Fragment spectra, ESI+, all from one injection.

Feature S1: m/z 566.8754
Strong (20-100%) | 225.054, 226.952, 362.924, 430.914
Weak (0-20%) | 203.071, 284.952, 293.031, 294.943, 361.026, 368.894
Likely inorganic or metal-containing ion. Observed at 11.3 min.

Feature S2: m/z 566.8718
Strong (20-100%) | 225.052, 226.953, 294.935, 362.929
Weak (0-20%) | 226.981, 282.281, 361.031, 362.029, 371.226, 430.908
Likely inorganic or metal-containing ion. This scan alone may not settle the call. Observed at 11.9 min.

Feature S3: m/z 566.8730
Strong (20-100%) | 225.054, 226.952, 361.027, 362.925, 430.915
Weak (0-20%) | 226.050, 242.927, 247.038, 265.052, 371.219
Likely inorganic or metal-containing ion. Observed at 12.2 min.

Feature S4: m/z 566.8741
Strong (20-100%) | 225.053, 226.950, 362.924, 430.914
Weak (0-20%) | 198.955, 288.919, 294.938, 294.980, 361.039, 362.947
Likely inorganic or metal-containing ion. This scan alone may not settle the call. Observed at 12.4 min.

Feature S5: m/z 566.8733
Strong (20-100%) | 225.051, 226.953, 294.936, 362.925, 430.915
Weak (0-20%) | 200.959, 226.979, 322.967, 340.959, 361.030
Likely inorganic or metal-containing ion. Observed at 12.5 min.

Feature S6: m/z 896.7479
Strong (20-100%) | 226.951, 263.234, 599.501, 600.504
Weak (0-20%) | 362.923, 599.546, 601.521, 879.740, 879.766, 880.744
Tentative composition C56H98NO7+. This scan alone may not settle the call. Observed at 12.7 min.
Peaks: 263.234 = C18H31O+; 599.501 = C39H67O4+; 599.546 = C40H71O3+; 601.521 = C39H69O4+

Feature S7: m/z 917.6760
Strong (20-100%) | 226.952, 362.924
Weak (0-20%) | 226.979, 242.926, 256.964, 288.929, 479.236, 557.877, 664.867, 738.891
Tentative composition C56H94KO7+. This ion alone may not settle the call. Observed at 12.7 min.

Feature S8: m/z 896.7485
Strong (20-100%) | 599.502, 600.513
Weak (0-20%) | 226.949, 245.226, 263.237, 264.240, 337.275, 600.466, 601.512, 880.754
Tentative composition C56H98NO7+. Observed at 12.7 min.
Peaks: 263.237 = C18H31O+; 337.275 = C21H37O3+; 599.502 = C39H67O4+

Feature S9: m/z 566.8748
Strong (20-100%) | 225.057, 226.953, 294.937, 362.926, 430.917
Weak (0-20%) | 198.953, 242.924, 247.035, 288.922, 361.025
Likely inorganic or metal-containing ion. Observed at 13.0 min.

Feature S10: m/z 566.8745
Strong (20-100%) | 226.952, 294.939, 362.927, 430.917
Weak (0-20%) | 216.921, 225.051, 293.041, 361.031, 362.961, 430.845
Likely inorganic or metal-containing ion. Observed at 13.4 min.

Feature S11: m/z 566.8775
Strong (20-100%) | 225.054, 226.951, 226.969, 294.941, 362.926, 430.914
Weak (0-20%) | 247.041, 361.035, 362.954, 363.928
Likely inorganic or metal-containing ion. Observed at 14.0 min.

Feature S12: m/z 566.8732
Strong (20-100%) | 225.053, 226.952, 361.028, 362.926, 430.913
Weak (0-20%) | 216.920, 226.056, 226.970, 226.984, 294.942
Likely inorganic or metal-containing ion. Observed at 14.5 min.

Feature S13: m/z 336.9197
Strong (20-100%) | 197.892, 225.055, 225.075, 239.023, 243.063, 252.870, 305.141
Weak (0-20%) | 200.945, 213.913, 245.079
No formula scored well. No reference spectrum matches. Observed at 14.5 min.

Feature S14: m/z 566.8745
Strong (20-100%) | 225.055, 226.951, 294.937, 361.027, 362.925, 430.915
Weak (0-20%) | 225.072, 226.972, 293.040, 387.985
Likely inorganic or metal-containing ion. Observed at 15.0 min.

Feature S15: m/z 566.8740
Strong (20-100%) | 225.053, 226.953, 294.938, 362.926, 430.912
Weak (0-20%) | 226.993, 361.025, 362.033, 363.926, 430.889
Likely inorganic or metal-containing ion. Observed at 16.3 min.

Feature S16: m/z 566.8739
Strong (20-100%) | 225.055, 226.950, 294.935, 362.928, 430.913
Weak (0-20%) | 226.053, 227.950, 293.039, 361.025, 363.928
Likely inorganic or metal-containing ion. Observed at 16.9 min.

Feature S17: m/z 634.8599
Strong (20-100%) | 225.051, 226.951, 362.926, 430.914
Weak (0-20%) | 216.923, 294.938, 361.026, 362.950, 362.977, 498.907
Likely inorganic or metal-containing ion. Observed at 17.7 min.
